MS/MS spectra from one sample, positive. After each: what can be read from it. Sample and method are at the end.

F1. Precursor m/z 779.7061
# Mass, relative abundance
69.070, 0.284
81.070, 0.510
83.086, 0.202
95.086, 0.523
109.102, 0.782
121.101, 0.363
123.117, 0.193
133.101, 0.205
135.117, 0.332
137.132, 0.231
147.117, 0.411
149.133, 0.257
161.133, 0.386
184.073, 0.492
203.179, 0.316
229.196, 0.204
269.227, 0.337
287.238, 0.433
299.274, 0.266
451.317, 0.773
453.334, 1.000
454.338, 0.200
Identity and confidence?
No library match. Formula: undetermined. Fragments with one fitting formula: 161.133 C12H17+, 149.133 C11H17+, 135.117 C10H15+, 133.101 C10H13+, 123.117 C9H15+, 121.101 C9H13+, 109.102 C8H13+, 95.086 C7H11+, 83.086 C6H11+, 81.070 C6H9+, 69.070 C5H9+. RT 49.9 min.

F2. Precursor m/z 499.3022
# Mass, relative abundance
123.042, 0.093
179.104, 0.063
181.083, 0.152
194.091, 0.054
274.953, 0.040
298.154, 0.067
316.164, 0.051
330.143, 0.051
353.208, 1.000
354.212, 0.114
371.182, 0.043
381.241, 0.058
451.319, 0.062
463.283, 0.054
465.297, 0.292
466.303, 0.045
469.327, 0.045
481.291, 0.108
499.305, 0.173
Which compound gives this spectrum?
Tentative composition C28H44NaO6+. RT 49.9 min.

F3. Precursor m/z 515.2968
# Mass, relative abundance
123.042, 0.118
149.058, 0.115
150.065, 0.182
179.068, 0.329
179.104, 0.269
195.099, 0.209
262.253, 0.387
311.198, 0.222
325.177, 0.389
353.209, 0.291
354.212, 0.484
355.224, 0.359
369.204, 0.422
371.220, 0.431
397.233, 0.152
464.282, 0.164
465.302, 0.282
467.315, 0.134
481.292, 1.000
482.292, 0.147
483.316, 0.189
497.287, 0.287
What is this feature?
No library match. Formula: undetermined. Mass differences fit H2O to 497.287. RT 49.9 min.

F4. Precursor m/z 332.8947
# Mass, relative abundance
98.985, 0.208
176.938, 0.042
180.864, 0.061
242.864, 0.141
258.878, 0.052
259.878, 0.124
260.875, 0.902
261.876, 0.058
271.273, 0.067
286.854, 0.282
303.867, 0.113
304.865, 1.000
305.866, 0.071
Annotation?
Reads as inorganic or metal-containing ion. RT 49.9 min.

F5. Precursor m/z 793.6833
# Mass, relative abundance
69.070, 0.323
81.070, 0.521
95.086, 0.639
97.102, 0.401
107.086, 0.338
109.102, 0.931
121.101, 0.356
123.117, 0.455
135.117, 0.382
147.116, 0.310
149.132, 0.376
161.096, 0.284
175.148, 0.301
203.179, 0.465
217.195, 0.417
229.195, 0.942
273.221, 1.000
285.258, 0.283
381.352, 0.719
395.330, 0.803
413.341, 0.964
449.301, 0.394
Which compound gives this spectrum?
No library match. Formula: undetermined. Fragments with one fitting formula: 161.096 C11H13O+, 149.132 C11H17+, 135.117 C10H15+, 123.117 C9H15+, 121.101 C9H13+, 109.102 C8H13+, 107.086 C8H11+, 97.102 C7H13+, 95.086 C7H11+, 81.070 C6H9+, 69.070 C5H9+. RT 50.0 min.

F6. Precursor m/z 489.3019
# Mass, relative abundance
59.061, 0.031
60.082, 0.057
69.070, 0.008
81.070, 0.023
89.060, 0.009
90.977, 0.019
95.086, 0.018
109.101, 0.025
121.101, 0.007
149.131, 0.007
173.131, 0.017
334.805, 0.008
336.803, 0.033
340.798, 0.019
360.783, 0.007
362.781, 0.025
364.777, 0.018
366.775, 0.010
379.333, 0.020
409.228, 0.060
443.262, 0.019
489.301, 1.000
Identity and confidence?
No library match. Formula: undetermined. Mass differences fit C2H6O to 443.262. Fragments with one fitting formula: 109.101 C8H13+, 95.086 C7H11+, 89.060 C4H9O2+, 81.070 C6H9+, 69.070 C5H9+, 59.061 C2H7N2+. RT 50.0 min.

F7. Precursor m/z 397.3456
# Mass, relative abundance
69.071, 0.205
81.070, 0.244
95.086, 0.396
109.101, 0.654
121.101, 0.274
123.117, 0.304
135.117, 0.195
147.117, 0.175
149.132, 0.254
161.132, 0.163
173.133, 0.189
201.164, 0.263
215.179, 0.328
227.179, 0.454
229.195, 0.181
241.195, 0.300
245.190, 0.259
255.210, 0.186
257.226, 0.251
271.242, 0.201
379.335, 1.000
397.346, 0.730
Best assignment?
Composition C28H45O+; not identified further. Class: Steroids and steroid derivatives. RT 50.0 min.
Annotated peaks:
- m/z 397.346 precursor
- m/z 271.242 C20H31+ loss of C8H14O
- m/z 257.226 C19H29+ loss of C9H16O
- m/z 245.190 C17H25O+ loss of C11H20
- m/z 241.195 C18H25+ loss of C10H20O
- m/z 229.195 C17H25+ loss of C11H20O
- m/z 227.179 C17H23+ loss of C11H22O
- m/z 215.179 C16H23+ loss of C12H22O
- m/z 201.164 C15H21+ loss of C13H24O
- m/z 173.133 C13H17+
- m/z 161.132 C12H17+
- m/z 149.132 C11H17+
- m/z 147.117 C11H15+
- m/z 135.117 C10H15+
- m/z 123.117 C9H15+
- m/z 121.101 C9H13+
- m/z 109.101 C8H13+
- m/z 95.086 C7H11+
- m/z 81.070 C6H9+
- m/z 69.071 C5H9+

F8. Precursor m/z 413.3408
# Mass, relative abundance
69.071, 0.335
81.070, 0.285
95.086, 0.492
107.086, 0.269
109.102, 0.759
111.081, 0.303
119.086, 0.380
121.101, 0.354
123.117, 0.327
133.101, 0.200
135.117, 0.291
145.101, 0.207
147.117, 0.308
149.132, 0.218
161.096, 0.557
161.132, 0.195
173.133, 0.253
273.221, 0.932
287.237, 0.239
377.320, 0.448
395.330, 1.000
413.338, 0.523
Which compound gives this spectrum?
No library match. Formula: undetermined. Mass differences fit 2 H2O to 377.320. Fragments with one fitting formula: 173.133 C13H17+, 147.117 C11H15+, 145.101 C11H13+, 135.117 C10H15+, 133.101 C10H13+, 123.117 C9H15+, 121.101 C9H13+, 119.086 C9H11+, 111.081 C7H11O+, 109.102 C8H13+, 107.086 C8H11+, 95.086 C7H11+, 81.070 C6H9+, 69.071 C5H9+. RT 50.0 min.

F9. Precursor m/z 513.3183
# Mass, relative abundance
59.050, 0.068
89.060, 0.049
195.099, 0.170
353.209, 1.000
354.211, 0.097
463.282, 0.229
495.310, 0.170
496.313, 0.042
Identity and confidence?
Ion C29H46NaO6+, likely [M+Na]+ of C29H46O6; structure open. RT 50.0 min.
Annotated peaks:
- m/z 495.310 C29H44NaO5+ loss of H2O
- m/z 353.209 C21H30NaO3+ loss of C8H16O3
- m/z 195.099 C9H16NaO3+
- m/z 59.050 C3H7O+

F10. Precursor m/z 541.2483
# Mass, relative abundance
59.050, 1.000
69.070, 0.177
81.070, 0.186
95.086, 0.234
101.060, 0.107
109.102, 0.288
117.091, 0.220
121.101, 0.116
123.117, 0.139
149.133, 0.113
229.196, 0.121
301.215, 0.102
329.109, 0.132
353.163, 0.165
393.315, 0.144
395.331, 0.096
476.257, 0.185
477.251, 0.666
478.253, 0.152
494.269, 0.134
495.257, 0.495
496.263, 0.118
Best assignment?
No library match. Formula: undetermined. Fragments with one fitting formula: 149.133 C11H17+, 123.117 C9H15+, 121.101 C9H13+, 117.091 C6H13O2+, 109.102 C8H13+, 101.060 C5H9O2+, 95.086 C7H11+, 81.070 C6H9+, 69.070 C5H9+. RT 50.0 min.

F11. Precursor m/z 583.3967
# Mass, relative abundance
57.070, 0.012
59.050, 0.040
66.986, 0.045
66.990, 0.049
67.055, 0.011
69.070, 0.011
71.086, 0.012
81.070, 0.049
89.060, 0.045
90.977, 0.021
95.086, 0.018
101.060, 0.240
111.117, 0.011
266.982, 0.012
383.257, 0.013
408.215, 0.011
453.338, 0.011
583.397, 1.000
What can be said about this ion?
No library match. Formula candidates: C34H56NaO6+ (score 0.18, explains 69%). Fragments with one fitting formula: 101.060 C5H9O2+, 95.086 C7H11+, 89.060 C4H9O2+, 81.070 C6H9+, 71.086 C5H11+, 59.050 C3H7O+. Often a marker: 89.060 (polyethylene glycol unit); isomers are possible. RT 50.1 min.

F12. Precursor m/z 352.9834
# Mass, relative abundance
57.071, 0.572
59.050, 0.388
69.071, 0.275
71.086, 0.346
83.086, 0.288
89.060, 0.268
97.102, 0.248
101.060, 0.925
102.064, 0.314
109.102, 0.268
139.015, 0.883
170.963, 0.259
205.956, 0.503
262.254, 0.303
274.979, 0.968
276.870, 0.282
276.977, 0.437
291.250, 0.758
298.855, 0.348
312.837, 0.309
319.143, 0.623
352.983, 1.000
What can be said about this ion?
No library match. Formula: undetermined. Fragments with one fitting formula: 109.102 C8H13+, 101.060 C5H9O2+, 97.102 C7H13+, 89.060 C4H9O2+, 83.086 C6H11+, 71.086 C5H11+, 69.071 C5H9+, 59.050 C3H7O+. Often a marker: 89.060 (polyethylene glycol unit); isomers are possible. RT 50.1 min.

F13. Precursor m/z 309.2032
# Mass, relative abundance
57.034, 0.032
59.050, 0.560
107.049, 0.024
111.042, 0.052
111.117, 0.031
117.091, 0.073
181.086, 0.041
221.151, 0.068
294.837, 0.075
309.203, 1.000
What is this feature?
[M+Na]+ of C16H30O4; a weak lead is 2,2,4-Trimethyl-1,3-pentadienol diisobutyrate, CC(C)C(=O)OCC(C)(C)C(OC(=O)C(C)C)C(C)C or something close to it. RT 50.1 min.
Annotated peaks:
- m/z 309.203 precursor
- m/z 221.151 C12H22NaO2+ loss of C4H8O2
- m/z 117.091 C6H13O2+ loss of C10H17NaO2
- m/z 111.117 C8H15+ loss of C8H15NaO4
- m/z 111.042 C4H8NaO2+ loss of C12H22O2
- m/z 107.049 C7H7O+
- m/z 59.050 C3H7O+
- m/z 57.034 C3H5O+
Structure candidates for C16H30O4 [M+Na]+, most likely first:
- 2,2,4-Trimethyl-1,3-pentadienol diisobutyrate, CC(C)C(=O)OCC(C)(C)C(OC(=O)C(C)C)C(C)C 0.30
- not listed 0.70

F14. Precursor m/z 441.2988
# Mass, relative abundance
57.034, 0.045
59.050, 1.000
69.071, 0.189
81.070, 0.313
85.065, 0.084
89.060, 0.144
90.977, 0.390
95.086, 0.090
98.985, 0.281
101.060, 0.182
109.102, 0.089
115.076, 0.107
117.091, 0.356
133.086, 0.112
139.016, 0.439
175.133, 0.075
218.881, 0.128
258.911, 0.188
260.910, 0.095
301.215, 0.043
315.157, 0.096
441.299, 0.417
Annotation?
Tentative composition C28H41O4+. This ion alone may not settle the call. RT 50.1 min.
Annotated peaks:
- m/z 441.299 precursor
- m/z 175.133 C9H19O3+
- m/z 117.091 C6H13O2+
- m/z 115.076 C6H11O2+
- m/z 109.102 C8H13+
- m/z 101.060 C5H9O2+
- m/z 95.086 C7H11+
- m/z 85.065 C5H9O+
- m/z 81.070 C6H9+
- m/z 69.071 C5H9+
- m/z 59.050 C3H7O+
- m/z 57.034 C3H5O+

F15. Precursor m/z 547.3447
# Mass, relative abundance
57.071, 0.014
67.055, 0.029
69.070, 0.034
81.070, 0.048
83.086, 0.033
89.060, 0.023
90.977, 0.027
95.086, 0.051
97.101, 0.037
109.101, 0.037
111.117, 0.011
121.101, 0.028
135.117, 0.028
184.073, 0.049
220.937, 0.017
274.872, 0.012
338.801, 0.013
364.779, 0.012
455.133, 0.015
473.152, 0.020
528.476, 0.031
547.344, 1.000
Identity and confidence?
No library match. Formula: undetermined. Fragments with one fitting formula: 135.117 C10H15+, 121.101 C9H13+, 111.117 C8H15+, 109.101 C8H13+, 97.101 C7H13+, 95.086 C7H11+, 89.060 C4H9O2+, 83.086 C6H11+, 81.070 C6H9+, 69.070 C5H9+, 67.055 C5H7+. Often a marker: 89.060 (polyethylene glycol unit); isomers are possible. RT 50.2 min.

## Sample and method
Species: Bathymodiolus puteoserpentis
Mass spectrometer: Q Exactive
Preparation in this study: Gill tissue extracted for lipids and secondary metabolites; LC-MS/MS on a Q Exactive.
Material: gill tissue
Title: Bathymodiolus comp
